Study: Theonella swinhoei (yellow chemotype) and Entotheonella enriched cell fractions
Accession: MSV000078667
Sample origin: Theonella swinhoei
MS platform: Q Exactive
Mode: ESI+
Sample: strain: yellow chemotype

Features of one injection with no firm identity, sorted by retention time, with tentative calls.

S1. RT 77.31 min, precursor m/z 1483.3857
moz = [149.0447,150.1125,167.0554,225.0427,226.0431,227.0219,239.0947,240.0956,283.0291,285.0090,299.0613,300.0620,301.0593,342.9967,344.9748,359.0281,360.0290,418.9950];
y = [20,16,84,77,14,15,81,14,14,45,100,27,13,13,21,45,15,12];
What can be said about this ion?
Reads as siloxane background ion. Confidence 0.95.

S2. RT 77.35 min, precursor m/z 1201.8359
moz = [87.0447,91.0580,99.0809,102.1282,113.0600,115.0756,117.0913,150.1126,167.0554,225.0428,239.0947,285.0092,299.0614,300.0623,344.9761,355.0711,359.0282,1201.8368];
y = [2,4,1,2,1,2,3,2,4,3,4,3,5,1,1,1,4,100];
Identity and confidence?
Reads as siloxane background ion. Confidence 0.95.

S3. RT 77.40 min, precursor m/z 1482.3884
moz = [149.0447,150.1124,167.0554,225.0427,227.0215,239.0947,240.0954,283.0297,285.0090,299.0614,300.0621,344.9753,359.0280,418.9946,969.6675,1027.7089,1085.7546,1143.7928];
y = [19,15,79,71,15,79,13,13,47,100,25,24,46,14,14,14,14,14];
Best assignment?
Reads as siloxane background ion. Confidence 0.95.

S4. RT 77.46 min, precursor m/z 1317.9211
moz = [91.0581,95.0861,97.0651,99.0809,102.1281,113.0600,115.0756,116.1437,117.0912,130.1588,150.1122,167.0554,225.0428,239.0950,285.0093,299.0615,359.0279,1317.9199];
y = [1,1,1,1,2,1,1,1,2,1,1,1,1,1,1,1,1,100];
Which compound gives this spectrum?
Reads as siloxane background ion. Confidence 0.95.

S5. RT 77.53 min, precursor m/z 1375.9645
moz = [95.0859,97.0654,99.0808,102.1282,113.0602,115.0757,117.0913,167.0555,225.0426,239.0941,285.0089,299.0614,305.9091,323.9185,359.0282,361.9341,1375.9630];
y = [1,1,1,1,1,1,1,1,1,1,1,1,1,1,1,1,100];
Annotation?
Reads as siloxane background ion. Confidence 0.95.

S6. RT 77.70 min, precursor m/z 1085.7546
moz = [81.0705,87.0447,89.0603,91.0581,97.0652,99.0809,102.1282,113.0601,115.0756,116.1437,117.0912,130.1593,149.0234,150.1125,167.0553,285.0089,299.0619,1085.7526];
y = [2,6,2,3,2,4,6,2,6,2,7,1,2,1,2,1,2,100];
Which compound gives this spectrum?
Small ions: 150.1125 C6H16NO3+, 130.1593 C8H20N+, 116.1437 C7H18N+, 102.1282 C6H16N+, 89.0603 C4H9O2+, 87.0447 C4H7O2+, 81.0705 C6H9+.

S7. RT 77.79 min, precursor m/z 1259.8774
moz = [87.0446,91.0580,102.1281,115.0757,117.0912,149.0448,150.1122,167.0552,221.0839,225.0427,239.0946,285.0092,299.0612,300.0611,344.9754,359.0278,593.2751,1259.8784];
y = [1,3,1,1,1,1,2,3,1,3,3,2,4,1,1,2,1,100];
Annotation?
Reads as siloxane background ion. Confidence 0.95.

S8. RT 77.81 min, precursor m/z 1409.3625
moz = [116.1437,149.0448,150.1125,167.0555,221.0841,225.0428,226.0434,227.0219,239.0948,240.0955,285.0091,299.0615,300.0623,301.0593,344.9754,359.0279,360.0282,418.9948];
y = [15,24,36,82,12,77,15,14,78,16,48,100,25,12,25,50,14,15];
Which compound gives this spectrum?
Reads as siloxane background ion. Confidence 0.95.

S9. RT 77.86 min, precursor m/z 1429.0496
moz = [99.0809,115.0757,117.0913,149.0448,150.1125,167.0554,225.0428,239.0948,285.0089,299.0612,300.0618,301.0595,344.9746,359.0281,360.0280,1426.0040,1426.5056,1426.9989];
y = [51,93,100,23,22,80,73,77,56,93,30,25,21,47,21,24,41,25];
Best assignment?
Small ions: 150.1125 C6H16NO3+.

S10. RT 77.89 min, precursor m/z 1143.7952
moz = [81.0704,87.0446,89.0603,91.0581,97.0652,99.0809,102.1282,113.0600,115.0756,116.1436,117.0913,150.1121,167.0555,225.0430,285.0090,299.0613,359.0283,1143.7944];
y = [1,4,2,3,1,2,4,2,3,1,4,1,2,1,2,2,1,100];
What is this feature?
Small ions: 150.1121 C6H16NO3+, 116.1436 C7H18N+, 102.1282 C6H16N+, 89.0603 C4H9O2+, 87.0446 C4H7O2+.

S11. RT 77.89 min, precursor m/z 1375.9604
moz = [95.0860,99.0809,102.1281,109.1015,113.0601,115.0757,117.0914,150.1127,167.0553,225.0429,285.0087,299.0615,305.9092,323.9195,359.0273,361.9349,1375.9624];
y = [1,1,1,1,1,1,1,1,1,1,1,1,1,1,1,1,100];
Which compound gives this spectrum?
Reads as siloxane background ion. Confidence 0.95.

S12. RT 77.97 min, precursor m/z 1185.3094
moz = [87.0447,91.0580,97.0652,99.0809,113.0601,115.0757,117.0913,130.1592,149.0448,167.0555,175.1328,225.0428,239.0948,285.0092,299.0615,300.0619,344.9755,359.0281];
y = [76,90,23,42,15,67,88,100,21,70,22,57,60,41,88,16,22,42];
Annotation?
Reads as siloxane background ion. Confidence 0.95.

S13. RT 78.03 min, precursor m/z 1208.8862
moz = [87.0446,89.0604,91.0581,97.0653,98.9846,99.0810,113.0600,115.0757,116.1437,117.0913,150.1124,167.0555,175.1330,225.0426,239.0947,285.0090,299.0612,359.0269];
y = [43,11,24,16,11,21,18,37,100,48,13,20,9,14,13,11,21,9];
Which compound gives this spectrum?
Small ions: 150.1124 C6H16NO3+, 116.1437 C7H18N+, 89.0604 C4H9O2+, 87.0446 C4H7O2+.

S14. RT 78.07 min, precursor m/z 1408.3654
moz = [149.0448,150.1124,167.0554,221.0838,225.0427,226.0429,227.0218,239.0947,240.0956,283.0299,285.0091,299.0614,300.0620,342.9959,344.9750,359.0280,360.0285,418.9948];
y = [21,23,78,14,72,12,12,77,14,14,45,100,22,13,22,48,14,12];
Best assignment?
Reads as siloxane background ion. Confidence 0.95.

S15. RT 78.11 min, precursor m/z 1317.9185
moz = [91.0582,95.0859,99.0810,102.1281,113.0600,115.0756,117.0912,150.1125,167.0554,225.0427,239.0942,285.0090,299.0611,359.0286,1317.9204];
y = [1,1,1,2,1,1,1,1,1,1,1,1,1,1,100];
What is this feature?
Reads as siloxane background ion. Confidence 0.95.

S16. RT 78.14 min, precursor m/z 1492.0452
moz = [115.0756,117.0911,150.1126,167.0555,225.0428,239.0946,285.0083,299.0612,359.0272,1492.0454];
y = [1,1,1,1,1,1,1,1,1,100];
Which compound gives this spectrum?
Reads as siloxane background ion. Confidence 0.95.

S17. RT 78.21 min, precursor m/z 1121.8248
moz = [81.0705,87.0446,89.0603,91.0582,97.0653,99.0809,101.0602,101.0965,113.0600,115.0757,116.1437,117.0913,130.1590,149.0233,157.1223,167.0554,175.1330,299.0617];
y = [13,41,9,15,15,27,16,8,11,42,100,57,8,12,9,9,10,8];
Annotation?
Small ions: 130.1590 C8H20N+, 116.1437 C7H18N+, 89.0603 C4H9O2+, 87.0446 C4H7O2+, 81.0705 C6H9+.

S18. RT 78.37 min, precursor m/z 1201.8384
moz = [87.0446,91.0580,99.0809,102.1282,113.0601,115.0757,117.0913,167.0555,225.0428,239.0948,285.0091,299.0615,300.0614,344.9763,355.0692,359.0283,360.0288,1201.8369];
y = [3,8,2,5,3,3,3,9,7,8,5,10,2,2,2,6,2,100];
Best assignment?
Reads as siloxane background ion. Confidence 0.95.

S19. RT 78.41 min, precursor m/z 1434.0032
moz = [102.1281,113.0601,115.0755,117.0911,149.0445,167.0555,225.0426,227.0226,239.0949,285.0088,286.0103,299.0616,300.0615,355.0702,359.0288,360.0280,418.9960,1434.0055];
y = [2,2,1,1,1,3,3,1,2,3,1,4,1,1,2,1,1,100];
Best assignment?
Reads as siloxane background ion. Confidence 0.95.

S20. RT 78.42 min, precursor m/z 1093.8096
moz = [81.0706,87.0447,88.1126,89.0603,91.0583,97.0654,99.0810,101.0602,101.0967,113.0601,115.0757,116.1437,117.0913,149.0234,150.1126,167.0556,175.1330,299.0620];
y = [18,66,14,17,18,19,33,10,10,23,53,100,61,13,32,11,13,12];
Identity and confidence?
Small ions: 150.1126 C6H16NO3+, 116.1437 C7H18N+, 89.0603 C4H9O2+, 88.1126 C5H14N+, 87.0447 C4H7O2+, 81.0706 C6H9+.

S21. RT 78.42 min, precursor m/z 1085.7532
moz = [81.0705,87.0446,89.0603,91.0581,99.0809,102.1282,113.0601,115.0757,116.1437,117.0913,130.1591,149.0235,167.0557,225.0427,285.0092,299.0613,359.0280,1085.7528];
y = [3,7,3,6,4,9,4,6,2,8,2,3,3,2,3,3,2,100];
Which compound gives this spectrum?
Small ions: 130.1591 C8H20N+, 116.1437 C7H18N+, 102.1282 C6H16N+, 89.0603 C4H9O2+, 87.0446 C4H7O2+, 81.0705 C6H9+.

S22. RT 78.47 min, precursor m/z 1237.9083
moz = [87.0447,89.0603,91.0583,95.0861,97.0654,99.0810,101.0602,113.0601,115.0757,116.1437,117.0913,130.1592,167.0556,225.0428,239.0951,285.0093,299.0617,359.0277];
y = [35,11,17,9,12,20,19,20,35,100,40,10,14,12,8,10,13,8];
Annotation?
Small ions: 130.1592 C8H20N+, 116.1437 C7H18N+, 89.0603 C4H9O2+, 87.0447 C4H7O2+.

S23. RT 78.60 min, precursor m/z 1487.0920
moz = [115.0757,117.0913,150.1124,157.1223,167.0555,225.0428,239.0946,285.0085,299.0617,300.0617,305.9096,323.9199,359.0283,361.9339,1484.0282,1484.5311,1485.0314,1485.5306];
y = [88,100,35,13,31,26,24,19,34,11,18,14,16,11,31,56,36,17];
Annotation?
Ion formula probably C75H156NO26+. This spectrum alone may not be enough to confirm it. Confidence 0.50.
Peaks: m/z 361.9339 C2H4NO20+; m/z 285.0085 C7H9O12+; m/z 167.0555 C5H11O6+; m/z 157.1223 C9H17O2+; m/z 150.1124 C6H16NO3+; m/z 117.0913 C6H13O2+; m/z 115.0757 C6H11O2+

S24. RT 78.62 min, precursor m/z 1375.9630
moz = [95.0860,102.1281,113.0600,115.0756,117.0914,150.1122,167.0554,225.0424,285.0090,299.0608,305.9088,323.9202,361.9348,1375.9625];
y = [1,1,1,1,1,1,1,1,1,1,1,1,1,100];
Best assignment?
Reads as siloxane background ion. Confidence 0.95.

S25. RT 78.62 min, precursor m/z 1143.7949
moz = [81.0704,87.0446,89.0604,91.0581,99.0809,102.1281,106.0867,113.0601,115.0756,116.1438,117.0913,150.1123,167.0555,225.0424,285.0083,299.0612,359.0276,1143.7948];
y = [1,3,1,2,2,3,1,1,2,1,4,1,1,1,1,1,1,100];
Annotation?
Small ions: 150.1123 C6H16NO3+, 116.1438 C7H18N+, 106.0867 C4H12NO2+, 102.1281 C6H16N+, 89.0604 C4H9O2+, 87.0446 C4H7O2+.
